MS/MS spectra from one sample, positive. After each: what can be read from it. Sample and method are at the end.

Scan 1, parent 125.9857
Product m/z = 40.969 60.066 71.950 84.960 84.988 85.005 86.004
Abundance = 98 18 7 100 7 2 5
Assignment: Reads as inorganic or metal-containing ion. Estimated probability 0.80. Retention time: 8.2 min.

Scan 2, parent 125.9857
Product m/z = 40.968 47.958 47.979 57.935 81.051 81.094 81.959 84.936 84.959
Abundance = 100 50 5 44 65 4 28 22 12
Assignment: Reads as inorganic or metal-containing ion. Estimated probability 0.65. Retention time: 8.2 min.

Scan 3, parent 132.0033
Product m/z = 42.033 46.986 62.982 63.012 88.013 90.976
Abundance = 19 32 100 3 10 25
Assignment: Reads as inorganic or metal-containing ion. Estimated probability 0.80. Retention time: 8.2 min.

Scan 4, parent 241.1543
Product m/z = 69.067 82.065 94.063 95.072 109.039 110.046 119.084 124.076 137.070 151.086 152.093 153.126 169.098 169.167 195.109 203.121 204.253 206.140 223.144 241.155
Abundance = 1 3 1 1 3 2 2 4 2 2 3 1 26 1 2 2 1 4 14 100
ann = - [C5H8N+] - - [C5H5N2O+] - - [C7H10NO+] [C7H9N2O+] [C8H11N2O+ loss of C4H10O2] - - [C8H13N2O2+ loss of C4H8O] - - - - [C12H18N2O+•] [C12H19N2O2+ loss of H2O] [C12H21N2O3+ (precursor)]
Assignment: Ion C12H21N2O3+, likely [M+H]+ of C12H20N2O3; structure open. Class: Diazines. A better scan would help confirm this. Estimated probability 0.91. Retention time: 8.2 min.
Structure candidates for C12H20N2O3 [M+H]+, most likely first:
Neohydroxyaspergillic Acid, CC(C)Cc1ncc(C(O)C(C)C)n(O)c1=O 0.17
CCC(C)(O)c1cnc(CC(C)C)c(=O)n1O 0.15
other 0.68

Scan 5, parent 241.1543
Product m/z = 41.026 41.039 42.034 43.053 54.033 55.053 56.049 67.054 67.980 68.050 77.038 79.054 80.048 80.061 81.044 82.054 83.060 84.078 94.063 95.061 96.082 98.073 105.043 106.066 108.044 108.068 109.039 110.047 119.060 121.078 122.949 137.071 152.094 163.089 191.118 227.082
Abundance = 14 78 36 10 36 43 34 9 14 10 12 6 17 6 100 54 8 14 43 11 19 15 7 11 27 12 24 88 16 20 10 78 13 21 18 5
ann = - [C3H5+] [C2H4N+] - [C3H4N+] [C4H7+] [C3H6N+] [C5H7+] - [C4H6N+] [C6H5+] [C6H7+] [C5H6N+] - [C4H5N2+] - [C4H7N2+] - - [C5H7N2+] [C6H10N+] - - - [C6H6NO+] [C6H8N2+•] [C5H5N2O+] [C5H6N2O+•] [C7H7N2+] - - [C7H9N2O+] [C8H12N2O+•] - [C11H15N2O+ loss of CH6O2] -
Assignment: Ion C12H21N2O3+, likely [M+H]+ of C12H20N2O3; structure open. Class: Diazines. Estimated probability 0.89. Retention time: 8.2 min.
Structure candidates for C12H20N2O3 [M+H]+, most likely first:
CCC(C)(O)c1cnc(CC(C)C)c(=O)n1O 0.23
Neohydroxyaspergillic Acid, CC(C)Cc1ncc(C(O)C(C)C)n(O)c1=O 0.19
other 0.58

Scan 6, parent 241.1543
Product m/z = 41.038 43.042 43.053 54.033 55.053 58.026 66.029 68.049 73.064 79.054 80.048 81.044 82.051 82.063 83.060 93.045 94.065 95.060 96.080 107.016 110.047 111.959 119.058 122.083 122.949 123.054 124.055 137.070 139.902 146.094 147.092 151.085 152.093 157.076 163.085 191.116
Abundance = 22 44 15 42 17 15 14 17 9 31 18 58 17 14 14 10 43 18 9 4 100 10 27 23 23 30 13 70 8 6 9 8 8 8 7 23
ann = [C3H5+] - - [C3H4N+] [C4H7+] - - [C4H6N+] [C4H9O+] [C6H7+] - [C4H5N2+] - - [C4H7N2+] [C5H5N2+] [C6H8N+] [C5H7N2+] [C6H10N+] - [C5H6N2O+•] - - - - - - [C7H9N2O+] - - [C9H11N2+ loss of C3H10O3] - - [C10H9N2+ loss of C2H12O3] - -
Assignment: Ion C12H21N2O3+, likely [M+H]+ of C12H20N2O3; structure open. Class: Diazines. Estimated probability 0.89. Retention time: 8.2 min.
Structure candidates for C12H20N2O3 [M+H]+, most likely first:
CCC(C)(O)c1cnc(CC(C)C)c(=O)n1O 0.23
Neohydroxyaspergillic Acid, CC(C)Cc1ncc(C(O)C(C)C)n(O)c1=O 0.19
other 0.58

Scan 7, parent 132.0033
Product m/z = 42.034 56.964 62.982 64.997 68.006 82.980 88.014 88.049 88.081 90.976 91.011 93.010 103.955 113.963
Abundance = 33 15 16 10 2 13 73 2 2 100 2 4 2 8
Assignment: Reads as inorganic or metal-containing ion. A better scan would help confirm this. Estimated probability 0.78. Retention time: 8.2 min.

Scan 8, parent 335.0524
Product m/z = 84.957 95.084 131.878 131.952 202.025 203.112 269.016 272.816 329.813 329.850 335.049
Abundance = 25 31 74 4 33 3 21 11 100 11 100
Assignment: Reads as inorganic or metal-containing ion. Estimated probability 0.65. Retention time: 8.3 min.

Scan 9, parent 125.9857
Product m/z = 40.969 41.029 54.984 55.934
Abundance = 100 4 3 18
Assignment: Reads as inorganic or metal-containing ion. Estimated probability 0.65. Retention time: 8.3 min.

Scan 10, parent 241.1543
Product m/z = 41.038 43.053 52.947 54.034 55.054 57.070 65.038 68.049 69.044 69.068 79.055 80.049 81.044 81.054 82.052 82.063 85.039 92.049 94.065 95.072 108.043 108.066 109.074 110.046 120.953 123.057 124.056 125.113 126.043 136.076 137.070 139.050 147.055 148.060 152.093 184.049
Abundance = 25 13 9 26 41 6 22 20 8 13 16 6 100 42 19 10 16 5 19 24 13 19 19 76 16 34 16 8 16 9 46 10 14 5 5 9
ann = [C3H5+] - - [C3H4N+] [C4H7+] [C4H9+] [C5H5+] [C4H6N+] [C3H5N2+] - [C6H7+] [C5H6N+] [C4H5N2+] - - - [C3H5N2O+] [C6H6N+] [C6H8N+] - - [C3H10NO3+] - [C5H6N2O+•] - - - - - [C8H10NO+] - [C6H7N2O2+] - - - -
Assignment: Ion C12H21N2O3+, likely [M+H]+ of C12H20N2O3; structure open. Class: Diazines. Estimated probability 0.88. Retention time: 8.3 min.
Structure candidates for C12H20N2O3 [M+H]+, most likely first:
CCC(C)(O)c1cnc(CC(C)C)c(=O)n1O 0.23
Neohydroxyaspergillic Acid, CC(C)Cc1ncc(C(O)C(C)C)n(O)c1=O 0.19
other 0.58

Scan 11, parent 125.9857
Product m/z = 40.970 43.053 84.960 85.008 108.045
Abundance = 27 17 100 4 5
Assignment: Reads as inorganic or metal-containing ion. Estimated probability 0.65. Retention time: 8.3 min.

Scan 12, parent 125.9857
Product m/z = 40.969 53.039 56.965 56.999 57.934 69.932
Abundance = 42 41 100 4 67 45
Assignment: Reads as inorganic or metal-containing ion. Estimated probability 0.80. Retention time: 8.3 min.

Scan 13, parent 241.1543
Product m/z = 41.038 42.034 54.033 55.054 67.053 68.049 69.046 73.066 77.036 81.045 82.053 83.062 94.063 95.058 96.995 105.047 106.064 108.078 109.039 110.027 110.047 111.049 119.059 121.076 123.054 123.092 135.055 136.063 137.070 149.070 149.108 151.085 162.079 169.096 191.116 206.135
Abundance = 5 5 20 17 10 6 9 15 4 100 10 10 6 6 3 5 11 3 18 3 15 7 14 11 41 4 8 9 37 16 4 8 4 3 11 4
ann = [C3H5+] [C2H4N+] [C3H4N+] [C4H7+] - [C4H6N+] - - - [C4H5N2+] - - - - - - [C7H8N+] - [C5H5N2O+] - [C5H6N2O+•] - [C7H7N2+] [C7H9N2+] [C6H7N2O+] - - - [C7H9N2O+] - - - - - - -
Assignment: Ion C12H21N2O3+, likely [M+H]+ of C12H20N2O3; structure open. Class: Diazines. Estimated probability 0.89. Retention time: 8.3 min.
Structure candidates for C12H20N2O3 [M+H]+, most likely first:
CCC(C)(O)c1cnc(CC(C)C)c(=O)n1O 0.23
Neohydroxyaspergillic Acid, CC(C)Cc1ncc(C(O)C(C)C)n(O)c1=O 0.19
other 0.58

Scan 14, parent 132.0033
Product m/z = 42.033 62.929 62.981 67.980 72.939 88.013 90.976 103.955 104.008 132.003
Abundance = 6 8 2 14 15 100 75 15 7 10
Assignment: Reads as inorganic or metal-containing ion. A better scan would help confirm this. Estimated probability 0.78. Retention time: 8.3 min.

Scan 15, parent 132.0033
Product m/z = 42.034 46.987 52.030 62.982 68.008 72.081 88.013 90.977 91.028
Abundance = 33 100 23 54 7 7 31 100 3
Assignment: Reads as inorganic or metal-containing ion. Estimated probability 0.80. Retention time: 8.3 min.

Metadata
Organism or sample type: Aspergillus section Flavi
Acquired on: Agilent Quadrupole Time-of-Flight LC/MS
Preparation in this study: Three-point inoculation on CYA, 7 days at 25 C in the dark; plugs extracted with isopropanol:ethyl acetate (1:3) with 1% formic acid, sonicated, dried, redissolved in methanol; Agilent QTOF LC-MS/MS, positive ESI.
This injection: medium: Czapek yeast agar (CYA); extract: isopropanol:ethyl acetate (1:3) with 1% formic acid; time: 7 days; material: agar culture plugs
Data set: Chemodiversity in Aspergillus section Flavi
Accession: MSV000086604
